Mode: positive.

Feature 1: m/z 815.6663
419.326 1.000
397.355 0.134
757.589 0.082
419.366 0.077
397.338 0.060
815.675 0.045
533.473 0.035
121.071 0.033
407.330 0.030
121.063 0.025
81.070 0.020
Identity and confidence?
Best ion formula, uncertain: C56H88NaO2+. This ion alone may not settle the call. Observed at 10.2 min.

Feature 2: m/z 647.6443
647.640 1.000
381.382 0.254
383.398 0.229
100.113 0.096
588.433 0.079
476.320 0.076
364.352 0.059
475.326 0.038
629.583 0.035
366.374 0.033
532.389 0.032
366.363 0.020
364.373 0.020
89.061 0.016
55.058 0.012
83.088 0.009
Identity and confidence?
Small ions: 100.113 C6H14N+, 89.061 C4H9O2+. Formula: undetermined. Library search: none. Observed at 10.5 min.

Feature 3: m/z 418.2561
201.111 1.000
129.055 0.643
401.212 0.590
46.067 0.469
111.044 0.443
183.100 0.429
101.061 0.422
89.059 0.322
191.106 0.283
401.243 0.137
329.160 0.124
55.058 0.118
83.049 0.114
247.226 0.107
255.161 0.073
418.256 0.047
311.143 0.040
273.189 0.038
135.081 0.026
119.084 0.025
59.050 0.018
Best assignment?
Small ions: 101.061 C5H9O2+, 89.059 C4H9O2+. Formula: undetermined. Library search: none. Observed at 10.6 min.

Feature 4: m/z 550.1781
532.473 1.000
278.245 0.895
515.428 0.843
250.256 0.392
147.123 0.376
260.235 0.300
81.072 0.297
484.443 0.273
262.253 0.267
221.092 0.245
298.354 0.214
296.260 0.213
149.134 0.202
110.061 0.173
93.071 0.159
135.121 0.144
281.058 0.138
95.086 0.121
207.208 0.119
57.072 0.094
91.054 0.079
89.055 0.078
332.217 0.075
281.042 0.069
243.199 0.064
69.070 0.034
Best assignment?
Small ions: 149.134 C11H17+, 110.061 C6H8NO+, 95.086 C7H11+. Formula: undetermined. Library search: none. Observed at 10.5 min.

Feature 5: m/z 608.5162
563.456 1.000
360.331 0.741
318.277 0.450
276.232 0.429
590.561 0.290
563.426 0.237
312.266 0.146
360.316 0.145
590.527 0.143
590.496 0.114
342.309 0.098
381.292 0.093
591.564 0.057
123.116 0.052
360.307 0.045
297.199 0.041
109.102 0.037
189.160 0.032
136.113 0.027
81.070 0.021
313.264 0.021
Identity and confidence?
Best ion formula, uncertain: C37H68NO5+. The selected precursor is its M+2 isotope peak. Observed at 10.6 min.

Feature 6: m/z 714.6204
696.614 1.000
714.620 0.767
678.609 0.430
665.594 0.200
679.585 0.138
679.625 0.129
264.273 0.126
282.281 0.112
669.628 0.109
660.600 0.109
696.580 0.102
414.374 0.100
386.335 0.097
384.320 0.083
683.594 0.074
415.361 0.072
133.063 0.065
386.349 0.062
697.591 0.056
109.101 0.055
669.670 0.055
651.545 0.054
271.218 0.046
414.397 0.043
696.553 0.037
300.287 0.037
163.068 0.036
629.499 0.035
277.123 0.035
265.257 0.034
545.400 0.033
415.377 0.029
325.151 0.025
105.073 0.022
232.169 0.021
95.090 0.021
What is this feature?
Best ion formula, uncertain: C42H84NO7+. A better scan would help confirm this. Observed at 10.3 min.
Annotated peaks: m/z 714.620 C42H84NO7+ precursor | m/z 696.614 C42H82NO6+ (H2O lost) | m/z 679.585 C42H79O6+ (H2O + NH3 lost) | m/z 678.609 C42H80NO5+ (2 H2O lost) | m/z 414.397 C25H52NO3+ | m/z 282.281 C18H36NO+ | m/z 109.101 C8H13+

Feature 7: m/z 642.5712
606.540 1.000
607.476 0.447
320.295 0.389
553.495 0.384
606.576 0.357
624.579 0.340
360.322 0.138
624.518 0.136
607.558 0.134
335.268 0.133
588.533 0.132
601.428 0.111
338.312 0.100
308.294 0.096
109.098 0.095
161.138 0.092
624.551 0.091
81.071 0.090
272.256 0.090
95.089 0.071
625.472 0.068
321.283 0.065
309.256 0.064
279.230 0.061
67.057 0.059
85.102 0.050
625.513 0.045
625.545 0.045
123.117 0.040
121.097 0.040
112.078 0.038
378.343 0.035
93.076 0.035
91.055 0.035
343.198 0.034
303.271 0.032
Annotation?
Best ion formula, uncertain: C38H76NO6+. A better scan would help confirm this. Observed at 10.3 min.

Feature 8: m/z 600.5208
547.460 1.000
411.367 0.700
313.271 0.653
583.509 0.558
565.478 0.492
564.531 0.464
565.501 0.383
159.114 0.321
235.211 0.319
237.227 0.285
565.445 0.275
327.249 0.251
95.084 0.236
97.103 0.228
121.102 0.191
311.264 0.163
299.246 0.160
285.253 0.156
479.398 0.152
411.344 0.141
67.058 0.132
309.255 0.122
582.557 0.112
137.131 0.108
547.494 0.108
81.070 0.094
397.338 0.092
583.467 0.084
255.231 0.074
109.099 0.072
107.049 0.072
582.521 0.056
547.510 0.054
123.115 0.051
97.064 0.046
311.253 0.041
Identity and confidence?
Best ion formula, uncertain: C35H70NO6+. A better scan would help confirm this. Observed at 10.3 min.

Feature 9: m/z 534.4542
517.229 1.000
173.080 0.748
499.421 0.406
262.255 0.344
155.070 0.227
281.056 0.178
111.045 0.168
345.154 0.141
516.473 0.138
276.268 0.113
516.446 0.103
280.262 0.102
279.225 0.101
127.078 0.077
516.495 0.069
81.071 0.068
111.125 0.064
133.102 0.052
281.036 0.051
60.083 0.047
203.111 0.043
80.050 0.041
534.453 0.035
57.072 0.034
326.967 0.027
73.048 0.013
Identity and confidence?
Precursor loses H2O to 516.446, H2O + NH3 to 499.421. Small ions: 133.102 C10H13+, 111.045 C6H7O2+, 81.071 C6H9+. Formula: undetermined. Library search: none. Observed at 10.5 min.

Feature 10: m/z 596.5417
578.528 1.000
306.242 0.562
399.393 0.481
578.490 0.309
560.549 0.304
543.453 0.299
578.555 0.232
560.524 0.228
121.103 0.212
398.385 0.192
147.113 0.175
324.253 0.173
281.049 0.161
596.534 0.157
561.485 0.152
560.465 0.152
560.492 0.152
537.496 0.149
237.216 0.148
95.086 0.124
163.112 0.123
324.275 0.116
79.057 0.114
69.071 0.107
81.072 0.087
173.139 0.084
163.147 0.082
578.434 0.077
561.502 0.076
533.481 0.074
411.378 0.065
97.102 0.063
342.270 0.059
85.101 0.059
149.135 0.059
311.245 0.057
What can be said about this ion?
Best ion formula, uncertain: C40H70NO2+. Observed at 10.3 min.

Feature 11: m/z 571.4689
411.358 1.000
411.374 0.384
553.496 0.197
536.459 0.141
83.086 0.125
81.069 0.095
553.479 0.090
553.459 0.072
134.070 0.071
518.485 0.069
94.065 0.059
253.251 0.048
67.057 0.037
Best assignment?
Ranked ion formulas (unconfirmed): C32H63N2O6+ 0.58. Top candidate: [M+H]+ of C32H62N2O6. If C32H63N2O6+: assigned ions: 553.459 C32H61N2O5+, 411.358 C24H47N2O3+, 94.065 C6H8N+, 83.086 C6H11+. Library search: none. Observed at 10.2 min.

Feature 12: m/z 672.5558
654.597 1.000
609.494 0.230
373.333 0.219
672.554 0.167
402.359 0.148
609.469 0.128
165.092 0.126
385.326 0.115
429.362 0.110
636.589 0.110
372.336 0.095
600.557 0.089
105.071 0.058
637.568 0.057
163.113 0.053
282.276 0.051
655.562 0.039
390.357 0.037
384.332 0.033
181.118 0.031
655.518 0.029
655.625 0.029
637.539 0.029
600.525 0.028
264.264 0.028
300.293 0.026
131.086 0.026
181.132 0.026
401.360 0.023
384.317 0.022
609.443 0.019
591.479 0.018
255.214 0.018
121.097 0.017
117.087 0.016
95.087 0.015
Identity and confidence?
Small ions: 163.113 C11H15O+, 105.071 C8H9+. Formula: undetermined. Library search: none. Observed at 10.3 min.

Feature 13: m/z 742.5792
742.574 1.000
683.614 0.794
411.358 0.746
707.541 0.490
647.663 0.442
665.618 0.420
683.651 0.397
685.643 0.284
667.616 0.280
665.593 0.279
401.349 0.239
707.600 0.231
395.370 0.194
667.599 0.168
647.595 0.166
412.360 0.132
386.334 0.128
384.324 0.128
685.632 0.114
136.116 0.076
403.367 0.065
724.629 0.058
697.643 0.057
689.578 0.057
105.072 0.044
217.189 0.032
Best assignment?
Best ion formula, uncertain: C50H72N5+. This ion alone may not settle the call. Observed at 10.4 min.

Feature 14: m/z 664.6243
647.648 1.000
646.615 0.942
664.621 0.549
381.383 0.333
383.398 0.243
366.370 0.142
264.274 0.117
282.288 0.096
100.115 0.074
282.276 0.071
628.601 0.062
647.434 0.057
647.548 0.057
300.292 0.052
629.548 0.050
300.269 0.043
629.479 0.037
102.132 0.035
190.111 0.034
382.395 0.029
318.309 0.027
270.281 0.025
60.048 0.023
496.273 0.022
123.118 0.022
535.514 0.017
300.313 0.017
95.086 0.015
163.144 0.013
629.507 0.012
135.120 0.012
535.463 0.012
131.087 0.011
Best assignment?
Best ion formula, uncertain: C42H82NO4+. Observed at 10.6 min.

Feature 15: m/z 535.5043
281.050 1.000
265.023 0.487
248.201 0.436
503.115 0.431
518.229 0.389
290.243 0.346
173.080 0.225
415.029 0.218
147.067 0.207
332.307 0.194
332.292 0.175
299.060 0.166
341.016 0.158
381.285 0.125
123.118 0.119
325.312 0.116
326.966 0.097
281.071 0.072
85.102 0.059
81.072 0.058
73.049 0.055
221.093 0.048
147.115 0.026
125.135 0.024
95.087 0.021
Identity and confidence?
Small ions: 123.118 C9H15+, 85.102 C6H13+. Formula: undetermined. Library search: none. Observed at 10.2 min.

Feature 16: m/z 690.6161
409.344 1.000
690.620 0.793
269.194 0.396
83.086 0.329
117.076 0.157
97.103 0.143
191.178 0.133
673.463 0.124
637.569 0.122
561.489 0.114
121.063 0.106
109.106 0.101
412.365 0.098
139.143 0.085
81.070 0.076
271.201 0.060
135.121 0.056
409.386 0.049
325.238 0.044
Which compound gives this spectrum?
Small ions: 83.086 C6H11+, 81.070 C6H9+. Formula: undetermined. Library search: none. Observed at 10.2 min.

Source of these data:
Source given for the study: unidentified soil organisms
Instrument: TripleTOF 5600
Sample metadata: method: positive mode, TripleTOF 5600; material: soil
Project: Nitrogen deposition soil samples
